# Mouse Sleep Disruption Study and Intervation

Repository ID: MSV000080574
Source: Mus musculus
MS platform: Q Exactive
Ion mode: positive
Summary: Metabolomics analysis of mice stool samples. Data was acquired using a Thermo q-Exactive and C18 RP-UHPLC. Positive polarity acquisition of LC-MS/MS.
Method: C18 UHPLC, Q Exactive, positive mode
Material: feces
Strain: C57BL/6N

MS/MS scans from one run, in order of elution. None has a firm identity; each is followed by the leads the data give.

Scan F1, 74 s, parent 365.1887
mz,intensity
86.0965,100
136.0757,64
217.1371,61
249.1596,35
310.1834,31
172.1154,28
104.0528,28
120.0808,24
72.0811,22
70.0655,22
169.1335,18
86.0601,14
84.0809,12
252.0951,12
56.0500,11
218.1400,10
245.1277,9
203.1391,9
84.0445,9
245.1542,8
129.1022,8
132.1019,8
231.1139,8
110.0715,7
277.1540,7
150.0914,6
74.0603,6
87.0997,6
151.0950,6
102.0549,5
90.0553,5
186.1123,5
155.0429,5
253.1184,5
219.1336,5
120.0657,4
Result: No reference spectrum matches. Ranked ion formulas (unconfirmed): C19H29N2O3S+ 0.36. Fragments with one fitting formula: 102.0549 C4H8NO2+, 90.0553 C3H8NO2+, 86.0965 C5H12N+, 86.0601 C4H8NO+, 84.0809 C5H10N+, 84.0445 C4H6NO+, 74.0603 C3H8NO+, 72.0811 C4H10N+, 70.0655 C4H8N+, 56.0500 C3H6N+.

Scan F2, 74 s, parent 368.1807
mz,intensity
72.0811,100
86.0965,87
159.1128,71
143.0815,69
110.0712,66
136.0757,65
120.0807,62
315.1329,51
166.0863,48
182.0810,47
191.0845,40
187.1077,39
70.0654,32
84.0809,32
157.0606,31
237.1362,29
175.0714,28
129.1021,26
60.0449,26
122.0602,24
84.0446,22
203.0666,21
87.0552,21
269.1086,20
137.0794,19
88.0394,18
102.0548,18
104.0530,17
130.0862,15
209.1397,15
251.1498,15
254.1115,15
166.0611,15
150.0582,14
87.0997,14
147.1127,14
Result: Tentatively Ser-Val-Tyr, CC(C)C(NC(=O)C(N)CO)C(=O)NC(Cc1ccc(O)cc1)C(=O)O or a related isomer (C17H25N3O6, [M+H]+).
Possible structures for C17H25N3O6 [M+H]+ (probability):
0.28 Ser-Val-Tyr, CC(C)C(NC(=O)C(N)CO)C(=O)NC(Cc1ccc(O)cc1)C(=O)O
0.05 Val-Ser-Tyr, CC(C)C(N)C(=O)NC(CO)C(=O)NC(Cc1ccc(O)cc1)C(=O)O
0.67 something else
Peak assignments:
315.1329 = C17H19N2O4+ (2 H2O + NH3 lost)
251.1498 = C11H23O6+
237.1362 = C13H19NO3+•
209.1397 = C9H21O5+
203.0666 = C7H11N2O5+
191.0845 = C15H11+
187.1077 = C8H15N2O3+
182.0810 = C9H12NO3+
175.0714 = C6H11N2O4+
166.0863 = C9H12NO2+
166.0611 = C7H8N3O2+
159.1128 = C7H15N2O2+
157.0606 = C6H9N2O3+
147.1127 = C6H15N2O2+
143.0815 = C6H11N2O2+
136.0757 = C8H10NO+
130.0862 = C6H12NO2+
122.0602 = C7H8NO+
110.0712 = C5H8N3+
102.0548 = C4H8NO2+
88.0394 = C3H6NO2+
87.0552 = C3H7N2O+
86.0965 = C5H12N+
84.0809 = C5H10N+
84.0446 = C4H6NO+
72.0811 = C4H10N+
70.0654 = C4H8N+
60.0449 = C2H6NO+

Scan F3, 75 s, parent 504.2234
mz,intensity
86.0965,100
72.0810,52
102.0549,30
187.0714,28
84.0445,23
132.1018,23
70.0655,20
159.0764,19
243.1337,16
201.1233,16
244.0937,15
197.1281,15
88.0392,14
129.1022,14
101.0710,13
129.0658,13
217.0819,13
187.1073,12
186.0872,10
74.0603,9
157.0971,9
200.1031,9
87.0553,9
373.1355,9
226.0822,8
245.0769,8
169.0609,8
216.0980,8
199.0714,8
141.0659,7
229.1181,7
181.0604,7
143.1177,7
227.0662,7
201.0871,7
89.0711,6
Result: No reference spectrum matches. No confident formula. Fragments with one fitting formula: 102.0549 C4H8NO2+, 101.0710 C4H9N2O+, 89.0711 C3H9N2O+, 88.0392 C3H6NO2+, 87.0553 C3H7N2O+, 86.0965 C5H12N+, 84.0445 C4H6NO+, 74.0603 C3H8NO+, 72.0810 C4H10N+, 70.0655 C4H8N+.

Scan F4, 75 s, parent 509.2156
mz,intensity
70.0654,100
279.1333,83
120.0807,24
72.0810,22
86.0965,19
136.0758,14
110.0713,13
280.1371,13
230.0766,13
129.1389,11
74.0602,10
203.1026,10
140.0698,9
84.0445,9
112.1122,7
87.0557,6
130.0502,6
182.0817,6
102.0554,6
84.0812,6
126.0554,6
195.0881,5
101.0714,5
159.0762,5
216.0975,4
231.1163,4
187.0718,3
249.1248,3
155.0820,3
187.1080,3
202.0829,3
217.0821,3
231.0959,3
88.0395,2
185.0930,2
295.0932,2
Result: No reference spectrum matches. No confident formula. Fragments with one fitting formula: 130.0502 C5H8NO3+, 129.1389 C7H17N2+, 126.0554 C6H8NO2+, 112.1122 C7H14N+, 102.0554 C4H8NO2+, 101.0714 C4H9N2O+, 87.0557 C3H7N2O+, 86.0965 C5H12N+, 84.0812 C5H10N+, 84.0445 C4H6NO+, 74.0602 C3H8NO+, 72.0810 C4H10N+, 70.0654 C4H8N+.

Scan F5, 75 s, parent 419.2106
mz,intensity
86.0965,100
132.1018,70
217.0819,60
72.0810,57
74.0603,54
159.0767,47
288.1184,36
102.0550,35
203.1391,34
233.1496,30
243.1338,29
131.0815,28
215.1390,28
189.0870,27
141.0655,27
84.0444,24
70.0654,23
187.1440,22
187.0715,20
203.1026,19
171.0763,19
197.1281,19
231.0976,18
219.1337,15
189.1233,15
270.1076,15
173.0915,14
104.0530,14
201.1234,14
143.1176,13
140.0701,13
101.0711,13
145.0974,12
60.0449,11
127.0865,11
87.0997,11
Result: C17H31N4O8+; most likely C17H30N4O8 as [M+H]+. No structure assigned.
Peak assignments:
288.1184 = C11H18N3O6+
270.1076 = C11H16N3O5+
243.1338 = C11H19N2O4+
233.1496 = C10H21N2O4+
231.0976 = C9H15N2O5+
219.1337 = C9H19N2O4+
217.0819 = C8H13N2O5+
215.1390 = C10H19N2O3+
203.1391 = C9H19N2O3+
203.1026 = C8H15N2O4+
201.1234 = C9H17N2O3+
197.1281 = C10H17N2O2+
189.1233 = C8H17N2O3+
189.0870 = C7H13N2O4+
187.1440 = C9H19N2O2+
187.0715 = C7H11N2O4+
173.0915 = C7H13N2O3+
171.0763 = C7H11N2O3+
159.0767 = C6H11N2O3+
145.0974 = C6H13N2O2+
143.1176 = C7H15N2O+
141.0655 = C6H9N2O2+
140.0701 = C7H10NO2+
132.1018 = C6H14NO2+
131.0815 = C5H11N2O2+
127.0865 = C6H11N2O+
102.0550 = C4H8NO2+
101.0711 = C4H9N2O+
86.0965 = C5H12N+
84.0444 = C4H6NO+
74.0603 = C3H8NO+
72.0810 = C4H10N+
70.0654 = C4H8N+
60.0449 = C2H6NO+

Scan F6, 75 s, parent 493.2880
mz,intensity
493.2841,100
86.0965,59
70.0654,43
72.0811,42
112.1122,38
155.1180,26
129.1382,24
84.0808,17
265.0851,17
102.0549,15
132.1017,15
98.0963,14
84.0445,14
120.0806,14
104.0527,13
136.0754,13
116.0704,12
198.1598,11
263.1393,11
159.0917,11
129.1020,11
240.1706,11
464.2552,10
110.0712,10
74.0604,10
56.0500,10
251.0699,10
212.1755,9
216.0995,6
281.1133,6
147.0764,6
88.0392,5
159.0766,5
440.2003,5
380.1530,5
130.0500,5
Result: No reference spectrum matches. No confident formula. Fragments with one fitting formula: 159.0917 C10H11N2+, 130.0500 C5H8NO3+, 129.1382 C7H17N2+, 116.0704 C5H10NO2+, 112.1122 C7H14N+, 102.0549 C4H8NO2+, 98.0963 C6H12N+, 88.0392 C3H6NO2+, 86.0965 C5H12N+, 84.0808 C5H10N+, 84.0445 C4H6NO+, 74.0604 C3H8NO+, 72.0811 C4H10N+, 70.0654 C4H8N+, 56.0500 C3H6N+.

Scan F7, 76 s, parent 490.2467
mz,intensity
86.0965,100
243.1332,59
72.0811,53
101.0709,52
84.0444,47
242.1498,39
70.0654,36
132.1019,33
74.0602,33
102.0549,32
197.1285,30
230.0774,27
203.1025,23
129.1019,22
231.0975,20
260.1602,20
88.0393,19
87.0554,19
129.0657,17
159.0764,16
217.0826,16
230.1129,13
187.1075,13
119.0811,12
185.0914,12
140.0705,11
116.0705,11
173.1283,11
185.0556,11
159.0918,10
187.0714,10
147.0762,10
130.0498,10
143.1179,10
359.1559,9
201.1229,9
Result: Best ion formula, uncertain: C20H36N5O9+.
Peak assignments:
359.1559 = C14H23N4O7+
260.1602 = C11H22N3O4+
243.1332 = C11H19N2O4+
242.1498 = C11H20N3O3+
231.0975 = C9H15N2O5+
230.1129 = C9H16N3O4+
230.0774 = C8H12N3O5+
217.0826 = C8H13N2O5+
203.1025 = C8H15N2O4+
201.1229 = C9H17N2O3+
197.1285 = C10H17N2O2+
187.1075 = C8H15N2O3+
187.0714 = C7H11N2O4+
185.0914 = C8H13N2O3+
185.0556 = C7H9N2O4+
173.1283 = C8H17N2O2+
159.0918 = C10H11N2+
159.0764 = C6H11N2O3+
147.0762 = C5H11N2O3+
143.1179 = C7H15N2O+
140.0705 = C7H10NO2+
132.1019 = C6H14NO2+
130.0498 = C5H8NO3+
129.0657 = C5H9N2O2+
119.0811 = C4H11N2O2+
116.0705 = C5H10NO2+
102.0549 = C4H8NO2+
101.0709 = C4H9N2O+
88.0393 = C3H6NO2+
87.0554 = C3H7N2O+
86.0965 = C5H12N+
84.0444 = C4H6NO+
74.0602 = C3H8NO+
72.0811 = C4H10N+
70.0654 = C4H8N+

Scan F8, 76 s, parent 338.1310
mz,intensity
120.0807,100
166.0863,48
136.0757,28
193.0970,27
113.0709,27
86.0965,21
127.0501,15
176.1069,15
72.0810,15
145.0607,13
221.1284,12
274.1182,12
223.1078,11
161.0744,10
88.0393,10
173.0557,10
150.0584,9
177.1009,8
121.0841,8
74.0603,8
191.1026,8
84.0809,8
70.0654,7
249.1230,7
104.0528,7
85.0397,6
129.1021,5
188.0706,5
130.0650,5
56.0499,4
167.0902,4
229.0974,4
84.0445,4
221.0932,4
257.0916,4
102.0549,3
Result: Tentatively Asp-Gly-Phe, NC(CC(=O)O)C(=O)NCC(=O)NC(Cc1ccccc1)C(=O)O or a related isomer (C15H19N3O6, [M+H]+).
Possible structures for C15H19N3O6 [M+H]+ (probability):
0.69 Asp-Gly-Phe, NC(CC(=O)O)C(=O)NCC(=O)NC(Cc1ccccc1)C(=O)O
0.31 something else
Peak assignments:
274.1182 = C14H16N3O3+ (CH2O2 + H2O lost)
249.1230 = C13H17N2O3+ (C2H3NO3 lost)
229.0974 = C13H13N2O2+
223.1078 = C11H15N2O3+
221.1284 = C12H17N2O2+
193.0970 = C10H13N2O2+
191.1026 = C7H15N2O4+
188.0706 = C11H10NO2+
176.1069 = C11H14NO+
173.0557 = C6H9N2O4+
166.0863 = C9H12NO2+
145.0607 = C5H9N2O3+
136.0757 = C8H10NO+
130.0650 = C9H8N+
127.0501 = C5H7N2O2+
113.0709 = C5H9N2O+
88.0393 = C3H6NO2+
86.0965 = C5H12N+
85.0397 = C3H5N2O+
84.0809 = C5H10N+
84.0445 = C4H6NO+
74.0603 = C3H8NO+
72.0810 = C4H10N+
70.0654 = C4H8N+
56.0499 = C3H6N+

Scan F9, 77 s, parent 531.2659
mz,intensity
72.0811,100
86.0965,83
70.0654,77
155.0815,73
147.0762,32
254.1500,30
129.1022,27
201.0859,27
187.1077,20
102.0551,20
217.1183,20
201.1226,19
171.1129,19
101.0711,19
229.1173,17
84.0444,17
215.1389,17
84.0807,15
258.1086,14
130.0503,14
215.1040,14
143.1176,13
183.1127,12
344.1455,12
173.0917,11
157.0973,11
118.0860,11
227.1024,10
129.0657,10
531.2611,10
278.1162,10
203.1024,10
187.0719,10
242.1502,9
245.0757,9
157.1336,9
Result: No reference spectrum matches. No confident formula. Fragments with one fitting formula: 173.0917 C7H13N2O3+, 147.0762 C5H11N2O3+, 130.0503 C5H8NO3+, 129.0657 C5H9N2O2+, 118.0860 C5H12NO2+, 102.0551 C4H8NO2+, 101.0711 C4H9N2O+, 86.0965 C5H12N+, 84.0807 C5H10N+, 84.0444 C4H6NO+, 72.0811 C4H10N+, 70.0654 C4H8N+.

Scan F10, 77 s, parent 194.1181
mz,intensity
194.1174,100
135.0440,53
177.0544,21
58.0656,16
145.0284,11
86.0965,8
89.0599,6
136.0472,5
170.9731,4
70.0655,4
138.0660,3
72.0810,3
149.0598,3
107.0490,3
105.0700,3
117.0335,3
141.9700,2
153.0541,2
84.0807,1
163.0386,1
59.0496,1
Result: Best ion formula, uncertain: C11H16NO2+.
Possible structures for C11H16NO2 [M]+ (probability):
0.16 (4-carboxyphenyl)methyl-trimethylazanium, C[N+](C)(C)Cc1ccc(C(=O)O)cc1
0.84 something else
Peak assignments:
194.1174 = precursor
149.0598 = C9H9O2+ (C2H7N lost)
135.0440 = C8H7O2+ (C3H9N lost)
117.0335 = C8H5O+ (C3H11NO lost)
107.0490 = C7H7O+ (C4H9NO lost)
105.0700 = C8H9+ (C3H7NO2 lost)
86.0965 = C5H12N+
72.0810 = C4H10N+
70.0655 = C4H8N+
58.0656 = C3H8N+

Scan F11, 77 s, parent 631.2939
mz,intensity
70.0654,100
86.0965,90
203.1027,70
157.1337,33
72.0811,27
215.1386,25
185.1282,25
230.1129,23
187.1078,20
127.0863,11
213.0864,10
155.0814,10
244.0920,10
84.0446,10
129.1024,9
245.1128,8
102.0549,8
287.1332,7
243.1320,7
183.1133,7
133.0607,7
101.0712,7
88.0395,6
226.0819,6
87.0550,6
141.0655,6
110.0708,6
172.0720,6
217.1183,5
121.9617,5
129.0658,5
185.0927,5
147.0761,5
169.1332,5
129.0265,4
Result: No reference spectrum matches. No confident formula. Fragments with one fitting formula: 141.0655 C6H9N2O2+, 110.0708 C5H8N3+, 102.0549 C4H8NO2+, 101.0712 C4H9N2O+, 88.0395 C3H6NO2+, 87.0550 C3H7N2O+, 86.0965 C5H12N+, 84.0446 C4H6NO+, 72.0811 C4H10N+, 70.0654 C4H8N+.

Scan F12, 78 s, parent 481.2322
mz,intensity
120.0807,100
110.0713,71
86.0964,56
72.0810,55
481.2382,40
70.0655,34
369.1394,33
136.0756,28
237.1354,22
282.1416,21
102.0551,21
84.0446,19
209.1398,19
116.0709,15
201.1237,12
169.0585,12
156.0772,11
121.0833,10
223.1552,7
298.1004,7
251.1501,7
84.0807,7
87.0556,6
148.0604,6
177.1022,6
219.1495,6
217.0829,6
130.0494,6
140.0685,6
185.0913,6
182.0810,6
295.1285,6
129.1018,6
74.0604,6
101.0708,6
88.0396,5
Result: Best ion formula, uncertain: C22H33N4O8+. This scan alone may not settle the call.
Peak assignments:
369.1394 = C15H21N4O7+
295.1285 = C14H19N2O5+
237.1354 = C11H17N4O2+
219.1495 = C13H19N2O+
217.0829 = C8H13N2O5+
209.1398 = C10H17N4O+
201.1237 = C9H17N2O3+
185.0913 = C8H13N2O3+
182.0810 = C9H12NO3+
177.1022 = C10H13N2O+
156.0772 = C6H10N3O2+
148.0604 = C5H10NO4+
136.0756 = C8H10NO+
130.0494 = C5H8NO3+
116.0709 = C5H10NO2+
110.0713 = C5H8N3+
102.0551 = C4H8NO2+
101.0708 = C4H9N2O+
88.0396 = C3H6NO2+
87.0556 = C3H7N2O+
86.0964 = C5H12N+
84.0807 = C5H10N+
84.0446 = C4H6NO+
74.0604 = C3H8NO+
72.0810 = C4H10N+
70.0655 = C4H8N+

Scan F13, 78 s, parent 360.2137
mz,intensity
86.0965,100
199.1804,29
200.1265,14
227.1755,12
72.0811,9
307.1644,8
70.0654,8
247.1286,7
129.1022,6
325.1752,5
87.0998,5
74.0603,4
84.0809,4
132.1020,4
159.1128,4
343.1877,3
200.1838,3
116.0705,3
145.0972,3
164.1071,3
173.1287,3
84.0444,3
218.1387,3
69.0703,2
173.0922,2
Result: Tentatively Leu-Leu-Asp, CC(C)CC(N)C(=O)NC(CC(C)C)C(=O)NC(CC(=O)O)C(=O)O or a related isomer (C16H29N3O6, [M+H]+).
Possible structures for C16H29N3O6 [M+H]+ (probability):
0.30 Leu-Leu-Asp, CC(C)CC(N)C(=O)NC(CC(C)C)C(=O)NC(CC(=O)O)C(=O)O
0.07 Leu-Ile-Asp, CCC(C)C(NC(=O)C(N)CC(C)C)C(=O)NC(CC(=O)O)C(=O)O
0.05 Ile-Leu-Asp, CCC(C)C(N)C(=O)NC(CC(C)C)C(=O)NC(CC(=O)O)C(=O)O
0.05 Ile-Ile-Asp, CCC(C)C(N)C(=O)NC(C(=O)NC(CC(=O)O)C(=O)O)C(C)CC
0.53 something else
Peak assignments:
325.1752 = C16H25N2O5+ (H2O + NH3 lost)
307.1644 = C16H23N2O4+ (2 H2O + NH3 lost)
247.1286 = C10H19N2O5+
227.1755 = C12H23N2O2+
199.1804 = C11H23N2O+
86.0965 = C5H12N+
74.0603 = C3H8NO+
72.0811 = C4H10N+
70.0654 = C4H8N+

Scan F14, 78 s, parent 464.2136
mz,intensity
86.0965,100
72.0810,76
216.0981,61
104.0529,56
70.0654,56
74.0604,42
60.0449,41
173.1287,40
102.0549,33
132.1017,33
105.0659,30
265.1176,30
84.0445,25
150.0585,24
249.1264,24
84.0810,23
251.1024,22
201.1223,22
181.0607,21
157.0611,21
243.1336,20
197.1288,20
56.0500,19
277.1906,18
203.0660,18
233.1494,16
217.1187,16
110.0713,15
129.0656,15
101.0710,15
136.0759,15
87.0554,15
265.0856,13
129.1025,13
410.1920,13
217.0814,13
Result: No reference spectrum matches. No confident formula. Fragments with one fitting formula: 129.0656 C5H9N2O2+, 102.0549 C4H8NO2+, 101.0710 C4H9N2O+, 87.0554 C3H7N2O+, 86.0965 C5H12N+, 84.0810 C5H10N+, 84.0445 C4H6NO+, 74.0604 C3H8NO+, 72.0810 C4H10N+, 70.0654 C4H8N+, 60.0449 C2H6NO+, 56.0500 C3H6N+.

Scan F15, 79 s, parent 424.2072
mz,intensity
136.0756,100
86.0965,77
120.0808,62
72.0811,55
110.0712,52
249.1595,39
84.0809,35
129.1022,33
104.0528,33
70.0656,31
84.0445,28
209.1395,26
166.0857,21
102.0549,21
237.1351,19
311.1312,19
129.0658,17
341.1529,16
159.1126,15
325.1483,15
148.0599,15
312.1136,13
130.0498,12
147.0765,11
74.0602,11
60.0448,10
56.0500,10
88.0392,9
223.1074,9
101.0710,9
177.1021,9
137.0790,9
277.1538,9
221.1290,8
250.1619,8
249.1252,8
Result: Tentatively Tyr-Leu-Glu, CC(C)CC(NC(=O)C(N)Cc1ccc(O)cc1)C(=O)NC(CCC(=O)O)C(=O)O or a related isomer (C20H29N3O7, [M+H]+). Class: Polypeptides.
Possible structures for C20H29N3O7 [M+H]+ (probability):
0.09 Tyr-Leu-Glu, CC(C)CC(NC(=O)C(N)Cc1ccc(O)cc1)C(=O)NC(CCC(=O)O)C(=O)O
0.04 Leu-Tyr-Glu, CC(C)CC(N)C(=O)NC(Cc1ccc(O)cc1)C(=O)NC(CCC(=O)O)C(=O)O
0.04 Tyr-Ile-Glu, CCC(C)C(NC(=O)C(N)Cc1ccc(O)cc1)C(=O)NC(CCC(=O)O)C(=O)O
0.83 something else
Peak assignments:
277.1538 = C15H21N2O3+
249.1595 = C14H21N2O2+
237.1351 = C13H19NO3+•
223.1074 = C11H15N2O3+
221.1290 = C12H17N2O2+
209.1395 = C9H21O5+
177.1021 = C10H13N2O+
166.0857 = C9H12NO2+
159.1126 = C7H15N2O2+
148.0599 = C5H10NO4+
147.0765 = C5H11N2O3+
136.0756 = C8H10NO+
130.0498 = C5H8NO3+
129.0658 = C5H9N2O2+
110.0712 = C5H8N3+
102.0549 = C4H8NO2+
101.0710 = C4H9N2O+
88.0392 = C3H6NO2+
86.0965 = C5H12N+
84.0809 = C5H10N+
84.0445 = C4H6NO+
74.0602 = C3H8NO+
72.0811 = C4H10N+
70.0656 = C4H8N+
60.0448 = C2H6NO+
56.0500 = C3H6N+

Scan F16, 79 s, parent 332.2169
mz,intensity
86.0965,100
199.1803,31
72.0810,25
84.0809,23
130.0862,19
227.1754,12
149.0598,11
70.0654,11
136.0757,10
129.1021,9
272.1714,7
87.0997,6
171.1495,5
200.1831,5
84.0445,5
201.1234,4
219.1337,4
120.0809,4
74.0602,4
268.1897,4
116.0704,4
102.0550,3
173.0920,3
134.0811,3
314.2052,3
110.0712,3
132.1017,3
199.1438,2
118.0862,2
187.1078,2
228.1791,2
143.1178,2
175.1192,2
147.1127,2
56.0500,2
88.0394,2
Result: Tentatively Leu-Ile-Ser, CCC(C)C(NC(=O)C(N)CC(C)C)C(=O)NC(CO)C(=O)O or a related isomer (C15H29N3O5, [M+H]+).
Possible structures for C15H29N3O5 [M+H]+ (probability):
0.15 Leu-Leu-Ser, CC(C)CC(N)C(=O)NC(CC(C)C)C(=O)NC(CO)C(=O)O
0.07 Ile-Leu-Ser, CCC(C)C(N)C(=O)NC(CC(C)C)C(=O)NC(CO)C(=O)O
0.06 Leu-Ile-Ser, CCC(C)C(NC(=O)C(N)CC(C)C)C(=O)NC(CO)C(=O)O
0.72 something else
Peak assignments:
227.1754 = C12H23N2O2+
219.1337 = C9H19N2O4+
201.1234 = C9H17N2O3+
199.1803 = C11H23N2O+
171.1495 = C9H19N2O+
149.0598 = C9H9O2+
136.0757 = C8H10NO+
130.0862 = C6H12NO2+
86.0965 = C5H12N+
84.0809 = C5H10N+
84.0445 = C4H6NO+
74.0602 = C3H8NO+
72.0810 = C4H10N+
70.0654 = C4H8N+
